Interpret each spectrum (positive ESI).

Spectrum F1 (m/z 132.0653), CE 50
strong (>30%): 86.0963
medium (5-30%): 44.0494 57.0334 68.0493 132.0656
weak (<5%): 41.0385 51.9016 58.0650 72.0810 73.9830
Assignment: The ion is C5H10NO3+. Much of the strong signal is not assigned to this ion. The spectrum may be mixed. RT = 576 s

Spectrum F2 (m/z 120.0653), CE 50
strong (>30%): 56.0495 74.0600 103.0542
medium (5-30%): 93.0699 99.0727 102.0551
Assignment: Ion C4H10NO3+, likely [M+H]+ of C4H9NO3; structure open. RT = 574 s

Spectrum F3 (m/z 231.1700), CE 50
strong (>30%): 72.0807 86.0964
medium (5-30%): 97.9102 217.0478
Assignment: Ion C11H23N2O3+, likely [M+H]+ of C11H22N2O3; structure open. Class: Carboxylic acids and derivatives. RT = 578 s.
Structure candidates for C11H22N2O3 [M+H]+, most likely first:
  Valylleucine, CC(C)CC(NC(=O)C(N)C(C)C)C(=O)O, p=0.28
  Leucylvaline, CC(C)CC(N)C(=O)NC(C(=O)O)C(C)C, p=0.05
  ValylIsoleucine, CCC(C)C(NC(=O)C(N)C(C)C)C(=O)O, p=0.04
  none of these, p=0.63
Assigned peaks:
  m/z 72.0807 C4H10N+
  m/z 86.0964 C5H12N+

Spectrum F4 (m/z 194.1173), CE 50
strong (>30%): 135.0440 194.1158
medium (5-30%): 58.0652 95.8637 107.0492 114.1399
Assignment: Mass differences fit C3H9N to 135.0440. RT = 577 s

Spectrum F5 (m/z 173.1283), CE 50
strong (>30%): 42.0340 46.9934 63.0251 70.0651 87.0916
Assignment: Ion C8H17N2O2+, likely [M+H]+ of C8H16N2O2; structure open. The spectrum may be mixed. RT = 575 s.
Assigned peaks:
  m/z 42.0340 C2H4N+
  m/z 70.0651 C4H8N+
  m/z 87.0916 C4H11N2+ (C4H6O2 lost)

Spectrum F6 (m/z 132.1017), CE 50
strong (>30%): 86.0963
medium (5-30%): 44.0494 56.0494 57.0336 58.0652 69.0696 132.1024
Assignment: [M+H]+ of C6H13NO2; probably Leucine, CC(C)CC(N)C(=O)O or a near isomer. RT = 575 s.
Structure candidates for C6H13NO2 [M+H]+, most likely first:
  Leucine, CC(C)CC(N)C(=O)O, p=0.83
  none of these, p=0.17
Assigned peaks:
  m/z 44.0494 C2H6N+ (C4H8O2 lost)
  m/z 56.0494 C3H6N+ (C3H8O2 lost)
  m/z 57.0336 C3H5O+ (C3H9NO lost)
  m/z 58.0652 C3H8N+ (C3H6O2 lost)
  m/z 69.0696 C5H9+ (CH5NO2 lost)
  m/z 86.0963 C5H12N+ (CH2O2 lost)
  m/z 132.1024 precursor

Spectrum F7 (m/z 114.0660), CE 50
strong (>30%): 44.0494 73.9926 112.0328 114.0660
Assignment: Ion C4H8N3O+, likely [M+H]+ of C4H7N3O; structure open. The spectrum may be mixed. RT = 573 s

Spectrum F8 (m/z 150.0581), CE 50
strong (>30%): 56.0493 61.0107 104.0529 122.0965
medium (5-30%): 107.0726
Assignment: Ion C5H12NO2S+, likely [M+H]+ of C5H11NO2S; structure open. RT = 572 s.
Structure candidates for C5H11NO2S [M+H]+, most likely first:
  Methionine, CSCCC(N)C(=O)O, p=0.32
  none of these, p=0.68
Assigned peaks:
  m/z 56.0493 C3H6N+ (C2H6O2S lost)
  m/z 61.0107 C2H5S+ (C3H7NO2 lost)
  m/z 104.0529 C4H10NS+ (CH2O2 lost)

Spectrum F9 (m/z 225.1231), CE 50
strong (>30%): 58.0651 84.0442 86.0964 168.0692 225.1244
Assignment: The ion is C11H17N2O3+. This scan alone may not settle the call. The spectrum may be mixed. RT = 582 s.
Assigned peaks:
  m/z 58.0651 C3H8N+
  m/z 84.0442 C4H6NO+
  m/z 86.0964 C5H12N+
  m/z 225.1244 precursor

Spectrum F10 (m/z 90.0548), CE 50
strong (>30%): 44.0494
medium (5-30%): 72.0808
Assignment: [M+H]+ of C3H7NO2; best candidate, uncertain: Alanine, CC(N)C(=O)O. Class: Carboxylic acids and derivatives. RT = 574 s.
Structure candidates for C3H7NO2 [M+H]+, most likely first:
  Alanine, CC(N)C(=O)O, p=0.51
  Sarcosine, CNCC(=O)O, p=0.13
  none of these, p=0.36
Assigned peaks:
  m/z 44.0494 C2H6N+ (CH2O2 lost)

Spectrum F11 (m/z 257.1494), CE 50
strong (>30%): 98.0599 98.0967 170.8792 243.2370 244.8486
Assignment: Ion C12H21N2O4+, likely [M+H]+ of C12H20N2O4; structure open. Class: Carboxylic acids and derivatives. This scan alone may not settle the call. RT = 581 s.
Structure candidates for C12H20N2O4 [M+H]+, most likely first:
  CCC(C)C(NC(=O)CN1CCCC1=O)C(=O)O, p=0.09
  CC(C)CC(NC(=O)C1CCCN1C=O)C(=O)O (in silico), p=0.05
  CCC(C)C(NC(=O)C1CCCN1C=O)C(=O)O (in silico), p=0.05
  CC(C)CC(NC(=O)CN1CCCC1=O)C(=O)O, p=0.03
  none of these, p=0.78
Assigned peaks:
  m/z 98.0599 C5H8NO+
  m/z 98.0967 C6H12N+

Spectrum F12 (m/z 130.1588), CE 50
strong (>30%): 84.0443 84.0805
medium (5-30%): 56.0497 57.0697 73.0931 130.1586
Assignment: Tentative composition C8H20N+. The call may need more than this one scan. Much of the strong signal is not assigned to this ion. The spectrum may be mixed. RT = 576 s

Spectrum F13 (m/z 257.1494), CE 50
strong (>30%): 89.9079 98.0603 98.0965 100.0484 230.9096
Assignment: Ion C12H21N2O4+, likely [M+H]+ of C12H20N2O4; structure open. This scan alone may not settle the call. RT = 576 s.
Structure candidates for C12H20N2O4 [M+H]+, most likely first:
  CCC(C)C(NC(=O)CN1CCCC1=O)C(=O)O, p=0.09
  CC(C)CC(NC(=O)C1CCCN1C=O)C(=O)O (in silico), p=0.05
  CCC(C)C(NC(=O)C1CCCN1C=O)C(=O)O (in silico), p=0.05
  CC(C)CC(NC(=O)CN1CCCC1=O)C(=O)O, p=0.03
  none of these, p=0.78
Assigned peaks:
  m/z 98.0603 C5H8NO+
  m/z 98.0965 C6H12N+

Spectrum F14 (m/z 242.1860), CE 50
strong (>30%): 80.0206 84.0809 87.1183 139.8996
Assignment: The ion is C12H24N3O2+. This scan alone may not settle the call. RT = 574 s

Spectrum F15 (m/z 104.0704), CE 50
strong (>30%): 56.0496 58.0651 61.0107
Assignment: Ion C4H10NO2+, likely [M+H]+ of C4H9NO2; structure open. RT = 576 s.
Structure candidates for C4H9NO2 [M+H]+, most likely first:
  (3-aminooxetan-3-yl)methanol, NC1(CO)COC1, p=0.11
  none of these, p=0.89
Assigned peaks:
  m/z 56.0496 C3H6N+ (CH4O2 lost)
  m/z 58.0651 C3H8N+ (CH2O2 lost)

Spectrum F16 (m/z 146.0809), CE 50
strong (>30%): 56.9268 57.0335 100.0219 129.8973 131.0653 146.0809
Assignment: Tentative composition C6H12NO3+. RT = 574 s

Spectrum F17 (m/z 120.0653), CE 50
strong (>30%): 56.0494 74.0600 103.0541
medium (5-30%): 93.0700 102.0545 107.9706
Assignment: The ion is C4H10NO3+. RT = 579 s

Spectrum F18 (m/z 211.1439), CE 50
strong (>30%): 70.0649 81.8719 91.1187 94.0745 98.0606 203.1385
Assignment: Ion C11H19N2O2+, likely [M+H]+ of C11H18N2O2; structure open. The spectrum may be mixed. RT = 578 s

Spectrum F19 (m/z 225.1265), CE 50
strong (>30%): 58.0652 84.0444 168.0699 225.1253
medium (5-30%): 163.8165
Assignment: Ion C8H21N2O3S+, likely [M+H]+ of C8H20N2O3S; structure open. The spectrum may be mixed. RT = 572 s.
Assigned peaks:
  m/z 58.0652 C3H8N+
  m/z 84.0444 C4H6NO+
  m/z 168.0699 C5H14NO3S+ (C3H7N lost)
  m/z 225.1253 precursor

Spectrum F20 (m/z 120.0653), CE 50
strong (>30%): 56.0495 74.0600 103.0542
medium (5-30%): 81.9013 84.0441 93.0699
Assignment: The ion is C4H10NO3+. RT = 584 s

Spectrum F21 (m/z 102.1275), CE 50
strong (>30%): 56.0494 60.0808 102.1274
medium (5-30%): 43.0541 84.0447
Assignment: The ion is C6H16N+. RT = 573 s

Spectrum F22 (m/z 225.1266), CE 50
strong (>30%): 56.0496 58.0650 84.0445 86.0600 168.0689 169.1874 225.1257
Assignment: Ion C8H21N2O3S+, likely [M+H]+ of C8H20N2O3S; structure open. The spectrum may be mixed. RT = 583 s.
Assigned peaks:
  m/z 56.0496 C3H6N+
  m/z 58.0650 C3H8N+
  m/z 84.0445 C4H6NO+
  m/z 86.0600 C4H8NO+
  m/z 168.0689 C5H14NO3S+ (C3H7N lost)
  m/z 225.1257 precursor

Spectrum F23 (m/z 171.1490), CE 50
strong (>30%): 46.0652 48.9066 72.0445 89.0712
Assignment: Ion C9H19N2O+, likely [M+H]+ of C9H18N2O; structure open. RT = 585 s.
Assigned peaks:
  m/z 46.0652 C2H8N+
  m/z 72.0445 C3H6NO+ (C6H13N lost)
  m/z 89.0712 C3H9N2O+ (C6H10 lost)

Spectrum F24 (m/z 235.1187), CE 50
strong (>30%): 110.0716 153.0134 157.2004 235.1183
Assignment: The ion is C11H15N4O2+. This scan alone may not settle the call. RT = 584 s

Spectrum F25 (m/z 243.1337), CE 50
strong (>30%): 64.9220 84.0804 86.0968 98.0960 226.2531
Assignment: The ion is C11H19N2O4+. This scan alone may not settle the call. The spectrum may be mixed. RT = 583 s.
Assigned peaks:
  m/z 84.0804 C5H10N+
  m/z 86.0968 C5H12N+
  m/z 98.0960 C6H12N+

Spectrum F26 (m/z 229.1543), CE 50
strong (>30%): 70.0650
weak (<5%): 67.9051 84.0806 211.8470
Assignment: Ion C11H21N2O3+, likely [M+H]+ of C11H20N2O3; structure open. RT = 578 s.
Assigned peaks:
  m/z 70.0650 C4H8N+
  m/z 84.0806 C5H10N+

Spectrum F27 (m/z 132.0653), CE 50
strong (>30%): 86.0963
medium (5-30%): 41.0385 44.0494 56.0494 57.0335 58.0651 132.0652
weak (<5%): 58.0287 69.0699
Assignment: The ion is C5H10NO3+. Much of the strong signal is not assigned to this ion. The spectrum may be mixed. RT = 581 s

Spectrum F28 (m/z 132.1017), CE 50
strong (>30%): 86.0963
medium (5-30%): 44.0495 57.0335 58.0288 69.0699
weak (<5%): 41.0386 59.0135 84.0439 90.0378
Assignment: [M+H]+ of C6H13NO2; probably Leucine, CC(C)CC(N)C(=O)O or a near isomer. RT = 580 s.
Structure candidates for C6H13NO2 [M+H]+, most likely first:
  Leucine, CC(C)CC(N)C(=O)O, p=0.83
  none of these, p=0.17
Assigned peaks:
  m/z 41.0386 C3H5+ (C3H9NO2 lost)
  m/z 44.0495 C2H6N+ (C4H8O2 lost)
  m/z 57.0335 C3H5O+ (C3H9NO lost)
  m/z 58.0288 C2H4NO+ (C4H10O lost)
  m/z 69.0699 C5H9+ (CH5NO2 lost)
  m/z 86.0963 C5H12N+ (CH2O2 lost)

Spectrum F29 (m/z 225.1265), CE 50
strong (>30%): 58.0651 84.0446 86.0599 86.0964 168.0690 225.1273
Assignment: Ion C8H21N2O3S+, likely [M+H]+ of C8H20N2O3S; structure open. This scan alone may not settle the call. The spectrum may be mixed. RT = 577 s.
Assigned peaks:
  m/z 58.0651 C3H8N+
  m/z 84.0446 C4H6NO+
  m/z 86.0599 C4H8NO+
  m/z 86.0964 C5H12N+
  m/z 168.0690 C5H14NO3S+ (C3H7N lost)
  m/z 225.1273 precursor

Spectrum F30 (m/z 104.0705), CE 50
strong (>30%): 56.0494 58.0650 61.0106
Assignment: Ion C4H10NO2+, likely [M+H]+ of C4H9NO2; structure open. RT = 581 s.
Structure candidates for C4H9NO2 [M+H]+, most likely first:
  (3-aminooxetan-3-yl)methanol, NC1(CO)COC1, p=0.11
  none of these, p=0.89
Assigned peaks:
  m/z 56.0494 C3H6N+ (CH4O2 lost)
  m/z 58.0650 C3H8N+ (CH2O2 lost)

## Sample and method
Mass spectrometer: Thermo Orbitrap Exploris 240
Run type: blank
Run details: material: Bacterial cells
Data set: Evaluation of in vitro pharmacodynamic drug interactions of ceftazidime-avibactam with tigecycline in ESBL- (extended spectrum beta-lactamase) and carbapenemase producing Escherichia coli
